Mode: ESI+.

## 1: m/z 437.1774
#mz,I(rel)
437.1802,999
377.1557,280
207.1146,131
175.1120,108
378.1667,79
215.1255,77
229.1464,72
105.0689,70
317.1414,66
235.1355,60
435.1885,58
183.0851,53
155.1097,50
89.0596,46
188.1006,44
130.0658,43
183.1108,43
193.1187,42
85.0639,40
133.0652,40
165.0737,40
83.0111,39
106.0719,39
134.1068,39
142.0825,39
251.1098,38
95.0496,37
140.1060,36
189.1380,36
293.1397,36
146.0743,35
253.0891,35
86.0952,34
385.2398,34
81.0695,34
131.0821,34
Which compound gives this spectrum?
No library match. No formula scored well. Precursor loses C2H4O2 to 377.1557. Small ions: 105.0689 C8H9+, 95.0496 C6H7O+, 89.0596 C4H9O2+, 86.0952 C5H12N+, 81.0695 C6H9+. Elutes at 2.9 min.

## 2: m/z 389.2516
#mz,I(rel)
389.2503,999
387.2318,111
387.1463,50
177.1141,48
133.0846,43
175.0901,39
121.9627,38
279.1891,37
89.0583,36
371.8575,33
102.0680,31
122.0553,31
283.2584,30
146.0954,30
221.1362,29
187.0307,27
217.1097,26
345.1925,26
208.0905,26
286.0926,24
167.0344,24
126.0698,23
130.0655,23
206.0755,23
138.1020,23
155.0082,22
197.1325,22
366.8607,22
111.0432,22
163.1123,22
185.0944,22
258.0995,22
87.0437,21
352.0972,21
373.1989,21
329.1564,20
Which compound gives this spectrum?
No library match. No formula scored well. Small ions: 146.0954 C10H12N+, 87.0437 C4H7O2+. Elutes at 2.6 min.

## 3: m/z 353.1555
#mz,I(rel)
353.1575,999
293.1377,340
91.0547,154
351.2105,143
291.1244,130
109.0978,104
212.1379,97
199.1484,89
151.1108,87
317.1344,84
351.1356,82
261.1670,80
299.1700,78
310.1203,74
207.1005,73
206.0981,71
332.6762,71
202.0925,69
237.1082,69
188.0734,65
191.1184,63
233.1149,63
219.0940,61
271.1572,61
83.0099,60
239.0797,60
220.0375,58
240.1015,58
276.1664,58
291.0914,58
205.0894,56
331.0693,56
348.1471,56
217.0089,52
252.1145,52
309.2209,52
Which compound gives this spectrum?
Composition C16H26NaO7+; not identified further. This scan alone may not settle the call. Elutes at 2.9 min.

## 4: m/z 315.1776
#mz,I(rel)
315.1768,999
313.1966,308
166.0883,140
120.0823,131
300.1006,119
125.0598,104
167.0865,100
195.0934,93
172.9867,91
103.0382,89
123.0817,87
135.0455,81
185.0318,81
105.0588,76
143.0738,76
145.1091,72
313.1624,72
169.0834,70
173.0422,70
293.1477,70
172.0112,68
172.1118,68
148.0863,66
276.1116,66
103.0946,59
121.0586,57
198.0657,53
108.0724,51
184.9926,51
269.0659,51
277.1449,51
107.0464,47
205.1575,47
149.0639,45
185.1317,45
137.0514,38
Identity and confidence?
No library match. No formula scored well. Small ions: 172.1118 C12H14N+, 103.0382 C4H7O3+. Elutes at 2.9 min.

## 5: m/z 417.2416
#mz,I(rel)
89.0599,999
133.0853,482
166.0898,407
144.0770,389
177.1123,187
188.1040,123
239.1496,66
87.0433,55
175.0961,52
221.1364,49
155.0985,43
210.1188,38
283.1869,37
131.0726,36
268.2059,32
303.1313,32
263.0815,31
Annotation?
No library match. No formula scored well. Small ions: 133.0853 C6H13O3+, 89.0599 C4H9O2+, 87.0433 C4H7O2+. Elutes at 2.5 min.

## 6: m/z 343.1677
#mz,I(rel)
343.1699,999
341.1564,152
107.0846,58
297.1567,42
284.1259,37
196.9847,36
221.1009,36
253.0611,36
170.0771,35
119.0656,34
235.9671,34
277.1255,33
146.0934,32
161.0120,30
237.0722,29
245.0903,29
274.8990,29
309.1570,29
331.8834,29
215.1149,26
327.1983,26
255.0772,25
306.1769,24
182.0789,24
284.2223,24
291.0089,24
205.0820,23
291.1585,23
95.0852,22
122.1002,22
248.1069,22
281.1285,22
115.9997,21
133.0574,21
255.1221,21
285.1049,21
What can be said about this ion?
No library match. No formula scored well. Small ions: 107.0846 C8H11+, 95.0852 C7H11+. Elutes at 2.7 min.

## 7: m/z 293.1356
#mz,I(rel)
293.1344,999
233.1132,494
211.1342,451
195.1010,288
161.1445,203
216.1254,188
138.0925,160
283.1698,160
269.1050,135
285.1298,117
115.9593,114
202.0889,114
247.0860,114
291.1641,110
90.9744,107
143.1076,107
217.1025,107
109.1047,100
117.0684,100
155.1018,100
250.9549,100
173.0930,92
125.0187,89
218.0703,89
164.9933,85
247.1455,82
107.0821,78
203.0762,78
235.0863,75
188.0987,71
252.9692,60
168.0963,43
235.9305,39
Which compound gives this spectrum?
Best ion formula, uncertain: C14H22NaO5+. Elutes at 2.9 min.

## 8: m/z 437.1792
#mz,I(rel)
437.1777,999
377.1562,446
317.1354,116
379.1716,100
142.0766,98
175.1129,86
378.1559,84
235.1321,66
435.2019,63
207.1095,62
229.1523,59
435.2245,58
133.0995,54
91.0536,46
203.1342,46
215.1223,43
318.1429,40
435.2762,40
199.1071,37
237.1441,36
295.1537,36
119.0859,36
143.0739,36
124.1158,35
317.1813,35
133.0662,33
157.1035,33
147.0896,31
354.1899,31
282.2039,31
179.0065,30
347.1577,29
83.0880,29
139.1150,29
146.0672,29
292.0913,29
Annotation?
Ion C20H30NaO9+, likely [M+Na]+ of C20H30O9; structure open. This scan alone may not settle the call. Confidence 0.93. Elutes at 2.9 min.
Annotated peaks: 91.0536: C7H7+ | 119.0859: C9H11+ | 142.0766: C11H10+• | 235.1321: C14H19O3+ | 237.1441: C12H22NaO3+ | 295.1537: C16H23O5+ | 377.1562: C18H26NaO7+ loss of C2H4O2 | 437.1777: C20H30NaO9+ precursor
Chance of each structure for C20H30O9 [M+Na]+: 10% C=C(CCOC(C)=O)CC1CC(OC(C)=O)C(OC(C)=O)C(CCOC(C)=O)O1 | 8% CC(=O)OC(C)CC(CC(CC1CC2CC(CC(=O)O2)O1)OC(C)=O)OC(C)=O (in silico) | 5% CC(=O)OC(C)CC(CC(CC1CC(OC(C)=O)C=CO1)OC(C)=O)OC(C)=O (in silico) | 3% C=CC(CC(COC(C)=O)OC(C)=O)OC(C=C)CC(COC(C)=O)OC(C)=O | 74% something else

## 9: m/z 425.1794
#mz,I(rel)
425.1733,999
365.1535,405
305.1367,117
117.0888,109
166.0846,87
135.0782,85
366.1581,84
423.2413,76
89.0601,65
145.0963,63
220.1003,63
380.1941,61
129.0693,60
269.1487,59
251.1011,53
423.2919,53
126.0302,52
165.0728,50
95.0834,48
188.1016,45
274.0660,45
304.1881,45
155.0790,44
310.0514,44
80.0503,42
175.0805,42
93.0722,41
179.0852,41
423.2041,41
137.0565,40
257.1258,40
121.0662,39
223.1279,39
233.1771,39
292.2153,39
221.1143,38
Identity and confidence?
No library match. No formula scored well. Small ions: 145.0963 C6H13N2O2+, 129.0693 C10H9+, 89.0601 C4H9O2+. Elutes at 2.8 min.

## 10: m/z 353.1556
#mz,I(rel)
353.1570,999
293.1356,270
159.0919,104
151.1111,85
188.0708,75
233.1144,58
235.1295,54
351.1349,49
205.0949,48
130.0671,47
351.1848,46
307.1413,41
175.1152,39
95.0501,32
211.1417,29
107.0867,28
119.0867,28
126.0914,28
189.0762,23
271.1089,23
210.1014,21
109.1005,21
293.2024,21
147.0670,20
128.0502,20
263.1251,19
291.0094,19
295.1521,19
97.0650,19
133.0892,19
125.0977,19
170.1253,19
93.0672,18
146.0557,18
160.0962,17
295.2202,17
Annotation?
Best ion formula, uncertain: C16H26NaO7+. This scan alone may not settle the call. Elutes at 2.9 min.

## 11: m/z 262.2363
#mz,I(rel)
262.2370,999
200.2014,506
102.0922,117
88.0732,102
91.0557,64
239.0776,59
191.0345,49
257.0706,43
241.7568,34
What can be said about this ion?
Best ion formula, uncertain: C14H32NO3+. This scan alone may not settle the call. Elutes at 2.6 min.

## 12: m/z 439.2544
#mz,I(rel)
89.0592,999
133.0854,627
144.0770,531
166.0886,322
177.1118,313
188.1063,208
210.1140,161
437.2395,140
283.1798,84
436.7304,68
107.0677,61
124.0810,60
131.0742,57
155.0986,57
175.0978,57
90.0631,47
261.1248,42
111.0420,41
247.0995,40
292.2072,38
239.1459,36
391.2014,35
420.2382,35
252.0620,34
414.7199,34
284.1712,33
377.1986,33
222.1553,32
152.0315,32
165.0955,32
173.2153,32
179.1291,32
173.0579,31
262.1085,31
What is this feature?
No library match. No formula scored well. Small ions: 133.0854 C6H13O3+, 89.0592 C4H9O2+. Elutes at 2.5 min.

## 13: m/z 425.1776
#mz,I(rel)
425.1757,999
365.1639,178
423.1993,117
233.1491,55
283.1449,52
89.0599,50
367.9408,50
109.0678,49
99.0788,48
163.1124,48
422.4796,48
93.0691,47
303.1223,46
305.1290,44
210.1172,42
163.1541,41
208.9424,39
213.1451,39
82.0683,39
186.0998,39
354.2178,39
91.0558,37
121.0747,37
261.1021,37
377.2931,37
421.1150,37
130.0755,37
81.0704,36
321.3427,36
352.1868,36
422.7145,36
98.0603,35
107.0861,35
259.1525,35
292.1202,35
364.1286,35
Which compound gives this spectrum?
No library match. No formula scored well. Small ions: 163.1541 C6H19N4O+, 121.0747 C7H9N2+, 98.0603 C5H8NO+, 93.0691 C7H9+, 89.0599 C4H9O2+, 81.0704 C6H9+. Elutes at 2.8 min.

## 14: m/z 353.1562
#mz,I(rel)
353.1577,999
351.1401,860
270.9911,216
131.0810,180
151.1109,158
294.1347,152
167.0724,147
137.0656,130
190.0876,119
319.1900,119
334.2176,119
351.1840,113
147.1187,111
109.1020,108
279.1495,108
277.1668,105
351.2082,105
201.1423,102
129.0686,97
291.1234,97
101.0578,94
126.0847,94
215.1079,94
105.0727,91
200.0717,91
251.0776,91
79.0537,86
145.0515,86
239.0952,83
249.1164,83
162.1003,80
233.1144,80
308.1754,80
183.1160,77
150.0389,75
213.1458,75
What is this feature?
Composition C16H26NaO7+; not identified further. This scan alone may not settle the call. Elutes at 2.8 min.

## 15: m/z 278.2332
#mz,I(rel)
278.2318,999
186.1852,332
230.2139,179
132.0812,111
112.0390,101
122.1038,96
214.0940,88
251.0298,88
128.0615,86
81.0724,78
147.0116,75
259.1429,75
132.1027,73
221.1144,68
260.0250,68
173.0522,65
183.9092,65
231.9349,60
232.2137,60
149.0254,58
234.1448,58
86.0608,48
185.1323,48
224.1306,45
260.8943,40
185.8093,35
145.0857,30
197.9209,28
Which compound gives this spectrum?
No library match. No formula scored well. Elutes at 2.8 min.

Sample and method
Organism: Homo sapiens
Instrument: maXis
Study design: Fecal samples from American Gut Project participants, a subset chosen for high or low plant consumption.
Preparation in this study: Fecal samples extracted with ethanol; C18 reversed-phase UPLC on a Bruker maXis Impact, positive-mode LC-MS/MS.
Material: feces
Extract: ethanol
Method: C18 RP-UPLC, Bruker maXis Impact, positive mode
Study: AGP high/low plant consumption subset
Accession: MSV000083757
